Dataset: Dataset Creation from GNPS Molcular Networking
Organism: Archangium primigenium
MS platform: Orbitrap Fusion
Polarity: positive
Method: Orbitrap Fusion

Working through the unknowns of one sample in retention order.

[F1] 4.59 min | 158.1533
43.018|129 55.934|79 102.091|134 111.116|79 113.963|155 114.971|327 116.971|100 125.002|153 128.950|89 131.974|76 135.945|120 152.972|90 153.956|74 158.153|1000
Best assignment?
Ion C9H20NO+, likely [M+H]+ of C9H19NO; structure open.

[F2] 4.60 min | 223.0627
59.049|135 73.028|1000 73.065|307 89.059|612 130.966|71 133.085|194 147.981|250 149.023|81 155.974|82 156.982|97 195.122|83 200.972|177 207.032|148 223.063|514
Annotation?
Small ions: 89.059 C4H9O2+, 73.065 C4H9O+, 73.028 C3H5O2+, 59.049 C3H7O+.

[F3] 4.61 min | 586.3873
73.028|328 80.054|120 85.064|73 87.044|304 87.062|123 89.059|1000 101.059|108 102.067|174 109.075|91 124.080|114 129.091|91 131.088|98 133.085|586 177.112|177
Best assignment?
Small ions: 129.091 C7H13O2+, 101.059 C5H9O2+, 89.059 C4H9O2+, 87.044 C4H7O2+, 85.064 C5H9O+, 73.028 C3H5O2+.

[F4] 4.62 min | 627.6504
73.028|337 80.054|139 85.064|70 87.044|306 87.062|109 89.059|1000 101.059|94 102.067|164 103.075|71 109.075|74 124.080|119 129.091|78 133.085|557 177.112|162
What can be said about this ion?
Small ions: 129.091 C7H13O2+, 103.075 C5H11O2+, 101.059 C5H9O2+, 89.059 C4H9O2+, 87.044 C4H7O2+, 85.064 C5H9O+, 73.028 C3H5O2+.

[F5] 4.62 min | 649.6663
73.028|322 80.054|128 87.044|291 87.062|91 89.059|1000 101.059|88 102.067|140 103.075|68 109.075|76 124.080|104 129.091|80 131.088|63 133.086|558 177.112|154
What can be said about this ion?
Small ions: 129.091 C7H13O2+, 103.075 C5H11O2+, 101.059 C5H9O2+, 89.059 C4H9O2+, 87.044 C4H7O2+, 73.028 C3H5O2+.

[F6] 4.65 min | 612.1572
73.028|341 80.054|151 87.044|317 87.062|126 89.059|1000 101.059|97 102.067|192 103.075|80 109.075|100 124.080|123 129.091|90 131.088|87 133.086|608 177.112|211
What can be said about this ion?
Small ions: 129.091 C7H13O2+, 103.075 C5H11O2+, 101.059 C5H9O2+, 89.059 C4H9O2+, 87.044 C4H7O2+, 73.028 C3H5O2+.

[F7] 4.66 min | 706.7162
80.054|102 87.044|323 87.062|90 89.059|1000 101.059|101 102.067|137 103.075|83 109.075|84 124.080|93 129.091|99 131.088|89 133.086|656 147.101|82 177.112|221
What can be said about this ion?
Small ions: 147.101 C7H15O3+, 129.091 C7H13O2+, 103.075 C5H11O2+, 101.059 C5H9O2+, 89.059 C4H9O2+, 87.044 C4H7O2+.

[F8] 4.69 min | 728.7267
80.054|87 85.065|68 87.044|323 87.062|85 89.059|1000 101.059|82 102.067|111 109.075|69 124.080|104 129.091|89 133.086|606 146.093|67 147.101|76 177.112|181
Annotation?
Small ions: 147.101 C7H15O3+, 129.091 C7H13O2+, 101.059 C5H9O2+, 89.059 C4H9O2+, 87.044 C4H7O2+, 85.065 C5H9O+.

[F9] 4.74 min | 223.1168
59.049|184(C3H7O+) 73.028|1000(C3H5O2+) 73.065|459(C4H9O+) 89.059|632(C4H9O2+) 130.966|78 131.106|110(C7H15O2+) 133.085|195 147.981|259 149.023|82 155.974|86 156.982|99 177.956|71 200.972|165 207.031|99
What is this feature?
[M+H]+ of C9H18O6; best candidate, uncertain: 2-[2-[2-(2-hydroxyethoxy)ethoxy]ethoxy]ethyl formate, O=COCCOCCOCCOCCO.
Chance of each structure for C9H18O6 [M+H]+: 2-[2-[2-(2-hydroxyethoxy)ethoxy]ethoxy]ethyl formate, O=COCCOCCOCCOCCO 50%; none of these 50%

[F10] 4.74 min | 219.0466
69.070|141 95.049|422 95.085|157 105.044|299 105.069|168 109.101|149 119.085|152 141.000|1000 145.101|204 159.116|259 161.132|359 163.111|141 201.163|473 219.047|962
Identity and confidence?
Best structure, with high confidence: Diphenylsulfone, O=S(=O)(c1ccccc1)c1ccccc1 (C12H10O2S, [M+H]+).

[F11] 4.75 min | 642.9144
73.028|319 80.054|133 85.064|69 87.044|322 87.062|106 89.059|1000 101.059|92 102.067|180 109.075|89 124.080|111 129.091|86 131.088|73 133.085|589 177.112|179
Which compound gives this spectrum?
Small ions: 129.091 C7H13O2+, 101.059 C5H9O2+, 89.059 C4H9O2+, 87.044 C4H7O2+, 85.064 C5H9O+, 73.028 C3H5O2+.

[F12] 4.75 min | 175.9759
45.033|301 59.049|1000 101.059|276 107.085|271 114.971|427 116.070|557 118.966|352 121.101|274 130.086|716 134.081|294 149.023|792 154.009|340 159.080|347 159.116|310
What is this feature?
Unknown.

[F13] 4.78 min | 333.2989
57.070|338(C4H9+) 59.049|46(C3H7O+) 71.085|351(C5H11+) 73.028|53(C3H5O2+) 85.101|180(C6H13+) 87.044|129(C4H7O2+) 89.059|416 133.085|76 151.096|131(C6H15O4+) 227.200|1000 228.203|106
What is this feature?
The ion is C19H41O4+. Likely class: Organooxygen compounds.

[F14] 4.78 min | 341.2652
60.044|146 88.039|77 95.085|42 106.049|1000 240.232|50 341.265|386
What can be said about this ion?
The ion is C18H38NaO4+. This ion alone may not settle the call. Some main peaks are unassigned, so the spectrum may be mixed.

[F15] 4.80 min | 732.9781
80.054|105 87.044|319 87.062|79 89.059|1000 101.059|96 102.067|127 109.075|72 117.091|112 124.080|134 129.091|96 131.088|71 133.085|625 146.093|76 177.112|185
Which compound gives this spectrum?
Small ions: 129.091 C7H13O2+, 117.091 C6H13O2+, 101.059 C5H9O2+, 89.059 C4H9O2+, 87.044 C4H7O2+.

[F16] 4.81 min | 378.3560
57.070|588(C4H9+) 59.049|131(C3H7O+) 69.070|155(C5H9+) 71.085|532(C5H11+) 73.028|241(C3H5O2+) 85.101|383(C6H13+) 87.044|132(C4H7O2+) 89.059|1000 101.059|647(C5H9O2+) 133.086|437 151.096|299(C6H15O4+) 195.123|115 227.200|936 228.203|286
Annotation?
Tentatively 2-[2-(2-pentadecoxyethoxy)ethoxy]ethanol, CCCCCCCCCCCCCCCOCCOCCOCCO or a related isomer (C21H44O4, [M+NH4]+).
Chance of each structure for C21H44O4 [M+NH4]+: 2-[2-(2-pentadecoxyethoxy)ethoxy]ethanol, CCCCCCCCCCCCCCCOCCOCCOCCO 34%; none of these 66%

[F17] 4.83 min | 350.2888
57.070|214(C4H9+) 59.049|66(C3H7O+) 71.085|205(C5H11+) 85.101|164(C6H13+) 87.044|244(C4H7O2+) 89.059|360 101.059|381(C5H9O2+) 133.085|126 151.096|267(C6H15O4+) 199.169|50 227.200|1000 228.203|92
What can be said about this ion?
Ion C18H40NO5+, likely [M+NH4]+ of C18H36O5; structure open.
Chance of each structure for C18H36O5 [M+NH4]+: 2-[2-(2-hydroxyethoxy)ethoxy]ethyl dodecanoate, CCCCCCCCCCCC(=O)OCCOCCOCCO 23%; none of these 77%

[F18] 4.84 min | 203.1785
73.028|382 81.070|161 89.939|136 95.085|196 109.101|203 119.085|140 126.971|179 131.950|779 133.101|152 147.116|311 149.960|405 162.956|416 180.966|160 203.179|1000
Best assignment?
The ion is C15H23+. Some main peaks are unassigned, so the spectrum may be mixed.

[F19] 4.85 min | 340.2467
60.044|152(C2H6NO+) 88.039|80(C3H6NO2+) 106.049|1000(C3H8NO3+)
Which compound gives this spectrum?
Ion C19H34NO4+, likely [M+H]+ of C19H33NO4; structure open.

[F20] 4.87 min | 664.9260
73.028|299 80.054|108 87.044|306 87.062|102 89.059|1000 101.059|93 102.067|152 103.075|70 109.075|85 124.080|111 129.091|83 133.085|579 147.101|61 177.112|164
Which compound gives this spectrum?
Small ions: 147.101 C7H15O3+, 129.091 C7H13O2+, 103.075 C5H11O2+, 101.059 C5H9O2+, 89.059 C4H9O2+, 87.044 C4H7O2+, 73.028 C3H5O2+.

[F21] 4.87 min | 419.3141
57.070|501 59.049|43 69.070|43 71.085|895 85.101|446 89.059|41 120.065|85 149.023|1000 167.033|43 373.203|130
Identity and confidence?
Formula candidates: C26H43O4+, score 0.74. Under C26H43O4+: peaks explained: 167.033 C8H7O4+, 149.023 C8H5O3+, 85.101 C6H13+, 71.085 C5H11+, 69.070 C5H9+, 59.049 C3H7O+, 57.070 C4H9+. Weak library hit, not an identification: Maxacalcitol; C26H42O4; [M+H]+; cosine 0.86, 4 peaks. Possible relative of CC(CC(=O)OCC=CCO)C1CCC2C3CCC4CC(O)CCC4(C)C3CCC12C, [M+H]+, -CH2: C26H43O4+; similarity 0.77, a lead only.

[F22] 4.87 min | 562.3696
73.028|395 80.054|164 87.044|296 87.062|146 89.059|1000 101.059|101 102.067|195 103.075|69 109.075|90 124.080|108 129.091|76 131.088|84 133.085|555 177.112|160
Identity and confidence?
Small ions: 129.091 C7H13O2+, 103.075 C5H11O2+, 101.059 C5H9O2+, 89.059 C4H9O2+, 87.044 C4H7O2+, 73.028 C3H5O2+. Formula candidates: C30H53NNaO7+, score 0.08.

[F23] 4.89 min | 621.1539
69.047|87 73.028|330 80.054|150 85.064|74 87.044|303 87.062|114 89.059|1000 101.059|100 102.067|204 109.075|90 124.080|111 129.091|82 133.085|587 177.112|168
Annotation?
Small ions: 129.091 C7H13O2+, 101.059 C5H9O2+, 89.059 C4H9O2+, 87.044 C4H7O2+, 85.064 C5H9O+, 73.028 C3H5O2+. Formula candidates: C27H29N2O15+, score 0.14.

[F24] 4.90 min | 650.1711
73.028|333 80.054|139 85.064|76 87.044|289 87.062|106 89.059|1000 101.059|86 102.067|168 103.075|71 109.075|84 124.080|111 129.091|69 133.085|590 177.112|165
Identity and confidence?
Small ions: 129.091 C7H13O2+, 103.075 C5H11O2+, 101.059 C5H9O2+, 89.059 C4H9O2+, 87.044 C4H7O2+, 85.064 C5H9O+, 73.028 C3H5O2+. Formula candidates: C29H32NO16+, score 0.24.

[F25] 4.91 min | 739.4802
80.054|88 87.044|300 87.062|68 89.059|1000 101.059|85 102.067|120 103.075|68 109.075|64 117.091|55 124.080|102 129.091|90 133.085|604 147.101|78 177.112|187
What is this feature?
Small ions: 147.101 C7H15O3+, 129.091 C7H13O2+, 117.091 C6H13O2+, 103.075 C5H11O2+, 101.059 C5H9O2+, 89.059 C4H9O2+, 87.044 C4H7O2+. Formula candidates: C37H71O14+, score 0.23.

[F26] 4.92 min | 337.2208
57.070|261(C4H9+) 59.049|244(C3H7O+) 71.085|241(C5H11+) 85.101|183(C6H13+) 87.044|575(C4H7O2+) 89.059|1000(C4H9O2+) 90.063|62 101.059|71(C5H9O2+) 107.070|64(C4H11O3+) 133.086|266 151.096|519(C6H15O4+) 152.099|45 171.137|46(C10H19O2+)
Annotation?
Ion C16H33O7+, likely [M+H]+ of C16H32O7; structure open.

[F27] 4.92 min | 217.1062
57.070|235(C4H9+) 89.059|185(C4H9O2+) 90.055|186 101.059|170(C5H9O2+) 105.070|185(C8H9+) 111.044|465(C6H7O2+) 143.085|166 155.070|764(C8H11O3+) 157.101|182 159.116|226 170.153|601 173.080|937(C8H13O4+) 199.148|527 217.106|1000(precursor)
Annotation?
Tentatively Lactone G (AA-DEG), O=C1CCCCC(=O)OCCOCCO1 or a related isomer (C10H16O5, [M+H]+).
Chance of each structure for C10H16O5 [M+H]+: Lactone G (AA-DEG), O=C1CCCCC(=O)OCCOCCO1 25%; none of these 75%

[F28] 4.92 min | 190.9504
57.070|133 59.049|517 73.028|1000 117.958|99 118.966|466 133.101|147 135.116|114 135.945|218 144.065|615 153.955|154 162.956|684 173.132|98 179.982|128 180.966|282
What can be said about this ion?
Mass differences fit CO to 162.956.

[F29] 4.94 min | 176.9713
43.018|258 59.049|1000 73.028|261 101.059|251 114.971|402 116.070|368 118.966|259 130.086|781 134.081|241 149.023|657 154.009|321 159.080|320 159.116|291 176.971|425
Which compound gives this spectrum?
No annotation.
